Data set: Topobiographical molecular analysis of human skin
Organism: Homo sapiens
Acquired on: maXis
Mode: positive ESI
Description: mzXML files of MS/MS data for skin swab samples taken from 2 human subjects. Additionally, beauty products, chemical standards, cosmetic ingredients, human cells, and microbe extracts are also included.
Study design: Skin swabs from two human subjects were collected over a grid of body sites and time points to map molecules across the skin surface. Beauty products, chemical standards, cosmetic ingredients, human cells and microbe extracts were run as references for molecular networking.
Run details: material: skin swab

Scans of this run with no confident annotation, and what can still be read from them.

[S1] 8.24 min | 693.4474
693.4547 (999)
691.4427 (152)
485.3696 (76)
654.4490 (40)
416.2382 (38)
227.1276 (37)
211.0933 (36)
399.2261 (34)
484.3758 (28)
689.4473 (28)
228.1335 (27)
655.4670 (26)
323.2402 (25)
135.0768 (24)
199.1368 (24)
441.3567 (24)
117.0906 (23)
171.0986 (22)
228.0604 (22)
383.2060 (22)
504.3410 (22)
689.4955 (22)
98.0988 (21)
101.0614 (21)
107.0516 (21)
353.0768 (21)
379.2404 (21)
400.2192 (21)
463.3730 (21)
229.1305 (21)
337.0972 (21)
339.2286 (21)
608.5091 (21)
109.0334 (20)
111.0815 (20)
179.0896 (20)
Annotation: Ion formula C37H66NaO10+; adduct and structure open. Another ion of the same compound would help confirm this.

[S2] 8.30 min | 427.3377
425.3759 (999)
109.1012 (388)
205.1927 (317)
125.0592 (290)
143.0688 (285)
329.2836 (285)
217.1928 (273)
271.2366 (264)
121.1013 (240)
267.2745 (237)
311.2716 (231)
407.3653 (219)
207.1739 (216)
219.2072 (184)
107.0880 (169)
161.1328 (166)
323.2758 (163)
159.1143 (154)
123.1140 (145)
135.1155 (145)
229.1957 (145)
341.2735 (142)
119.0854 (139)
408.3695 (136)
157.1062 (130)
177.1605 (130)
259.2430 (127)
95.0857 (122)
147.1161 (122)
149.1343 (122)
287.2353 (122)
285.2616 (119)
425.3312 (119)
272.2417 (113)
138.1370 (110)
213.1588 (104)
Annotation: Tentative composition C25H47O5+. Another ion of the same compound would help confirm this.

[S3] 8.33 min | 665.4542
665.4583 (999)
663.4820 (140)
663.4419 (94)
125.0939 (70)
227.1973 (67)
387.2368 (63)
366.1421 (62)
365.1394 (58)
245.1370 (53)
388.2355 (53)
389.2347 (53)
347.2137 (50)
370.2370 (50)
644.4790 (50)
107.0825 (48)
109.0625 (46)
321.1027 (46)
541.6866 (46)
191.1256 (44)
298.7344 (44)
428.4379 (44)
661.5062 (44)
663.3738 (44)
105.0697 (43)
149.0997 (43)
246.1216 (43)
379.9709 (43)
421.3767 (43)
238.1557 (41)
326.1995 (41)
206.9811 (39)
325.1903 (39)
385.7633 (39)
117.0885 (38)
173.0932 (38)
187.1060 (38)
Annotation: Ion formula C36H66NaO9+; adduct and structure open. Another ion of the same compound would help confirm this.

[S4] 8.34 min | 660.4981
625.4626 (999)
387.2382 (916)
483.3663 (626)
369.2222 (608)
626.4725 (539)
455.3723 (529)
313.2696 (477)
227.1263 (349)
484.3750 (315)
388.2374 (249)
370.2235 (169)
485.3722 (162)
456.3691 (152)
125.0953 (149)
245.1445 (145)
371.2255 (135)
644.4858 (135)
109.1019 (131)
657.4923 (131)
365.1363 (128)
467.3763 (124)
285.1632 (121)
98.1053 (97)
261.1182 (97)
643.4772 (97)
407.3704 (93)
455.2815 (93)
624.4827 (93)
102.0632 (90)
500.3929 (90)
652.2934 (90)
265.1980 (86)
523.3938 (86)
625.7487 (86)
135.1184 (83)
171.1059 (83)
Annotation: C36H70NO9+; most likely C36H66O9 as [M+NH4]+. No structure assigned.
Assigned peaks: m/z 643.4772 C36H67O9+ loss of NH3 | m/z 625.4626 C36H65O8+ loss of H2O + NH3 | m/z 624.4827 C36H66NO7+ loss of 2 H2O | m/z 500.3929 C28H54NO6+ | m/z 483.3663 C28H51O6+ | m/z 456.3691 C26H50NO5+ | m/z 455.3723 C27H51O5+ | m/z 387.2382 C20H35O7+ | m/z 371.2255 C16H35O9+ | m/z 313.2696 C19H37O3+ | m/z 285.1632 C22H21+ | m/z 265.1980 C13H29O5+ | m/z 227.1263 C12H19O4+ | m/z 125.0953 C8H13O+ | m/z 109.1019 C8H13+

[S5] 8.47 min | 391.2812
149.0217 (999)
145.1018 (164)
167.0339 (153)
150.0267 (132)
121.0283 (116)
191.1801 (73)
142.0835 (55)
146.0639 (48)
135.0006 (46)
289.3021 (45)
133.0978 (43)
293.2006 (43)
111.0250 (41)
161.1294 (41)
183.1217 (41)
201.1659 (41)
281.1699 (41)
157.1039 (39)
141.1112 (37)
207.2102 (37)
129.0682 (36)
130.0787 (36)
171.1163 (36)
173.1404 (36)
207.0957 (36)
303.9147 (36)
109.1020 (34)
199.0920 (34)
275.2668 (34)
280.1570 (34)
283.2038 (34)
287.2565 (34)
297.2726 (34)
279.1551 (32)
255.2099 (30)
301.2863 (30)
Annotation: C24H39O4+; most likely C24H38O4 as [M+H]+. No structure assigned.
Assigned peaks: m/z 281.1699 C16H25O4+ | m/z 191.1801 C14H23+ | m/z 167.0339 C8H7O4+ | m/z 149.0217 C8H5O3+ | m/z 145.1018 C11H13+ | m/z 121.0283 C7H5O2+

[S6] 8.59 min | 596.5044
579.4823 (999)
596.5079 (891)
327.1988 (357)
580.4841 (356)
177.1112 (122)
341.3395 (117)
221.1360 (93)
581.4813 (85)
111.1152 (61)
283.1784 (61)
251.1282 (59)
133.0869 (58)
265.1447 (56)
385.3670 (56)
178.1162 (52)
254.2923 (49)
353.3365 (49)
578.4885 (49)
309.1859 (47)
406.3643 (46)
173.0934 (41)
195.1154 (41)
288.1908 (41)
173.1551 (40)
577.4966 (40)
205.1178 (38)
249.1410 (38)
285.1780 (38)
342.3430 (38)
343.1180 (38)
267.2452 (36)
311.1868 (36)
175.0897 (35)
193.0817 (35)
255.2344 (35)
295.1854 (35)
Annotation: C32H70NO8+; most likely C32H66O8 as [M+NH4]+. No structure assigned. Class: Organooxygen compounds. This scan alone may not settle the call.
Possible structures for C32H66O8 [M+NH4]+ (probability): CCCCCCCCCCCCCCCCCCOCCOCCOCCOCCOCCOCCOCCO: 0.43 | something else: 0.57
Assigned peaks: m/z 596.5079 C32H70NO8+ precursor | m/z 579.4823 C32H67O8+ loss of NH3 | m/z 327.1988 C14H31O8+ | m/z 195.1154 C15H15+ | m/z 173.0934 C12H13O+ | m/z 111.1152 C8H15+

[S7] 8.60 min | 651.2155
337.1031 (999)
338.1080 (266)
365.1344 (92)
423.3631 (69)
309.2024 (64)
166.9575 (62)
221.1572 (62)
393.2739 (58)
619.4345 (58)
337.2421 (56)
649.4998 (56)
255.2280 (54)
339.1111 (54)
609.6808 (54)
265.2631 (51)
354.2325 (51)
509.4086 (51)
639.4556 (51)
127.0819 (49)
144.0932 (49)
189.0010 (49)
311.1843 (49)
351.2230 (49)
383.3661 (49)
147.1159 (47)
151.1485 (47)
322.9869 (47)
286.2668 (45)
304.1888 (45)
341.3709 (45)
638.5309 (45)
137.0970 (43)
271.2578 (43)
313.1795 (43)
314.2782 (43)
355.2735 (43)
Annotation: Tentative composition C36H36NaO10+. This scan alone may not settle the call.
Assigned peaks: m/z 313.1795 C20H25O3+ | m/z 166.9575 C4NaO6+ | m/z 151.1485 C11H19+ | m/z 147.1159 C11H15+ | m/z 137.0970 C9H13O+

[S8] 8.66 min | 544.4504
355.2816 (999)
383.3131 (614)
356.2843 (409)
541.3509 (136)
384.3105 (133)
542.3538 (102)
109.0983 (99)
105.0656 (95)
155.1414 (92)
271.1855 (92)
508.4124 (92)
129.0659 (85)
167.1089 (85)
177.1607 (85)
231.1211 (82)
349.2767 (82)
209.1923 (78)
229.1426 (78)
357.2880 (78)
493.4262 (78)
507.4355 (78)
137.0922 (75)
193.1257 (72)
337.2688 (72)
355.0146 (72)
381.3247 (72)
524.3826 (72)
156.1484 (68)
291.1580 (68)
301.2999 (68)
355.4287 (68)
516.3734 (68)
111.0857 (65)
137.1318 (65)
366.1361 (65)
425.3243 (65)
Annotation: C31H62NO6+; most likely C31H58O6 as [M+NH4]+. No structure assigned. This scan alone may not settle the call.
Assigned peaks: m/z 384.3105 C22H42NO4+ | m/z 383.3131 C23H43O4+ | m/z 355.2816 C21H39O4+ | m/z 231.1211 C11H19O5+ | m/z 229.1426 C12H21O4+ | m/z 177.1607 C13H21+ | m/z 155.1414 C10H19O+ | m/z 137.1318 C10H17+
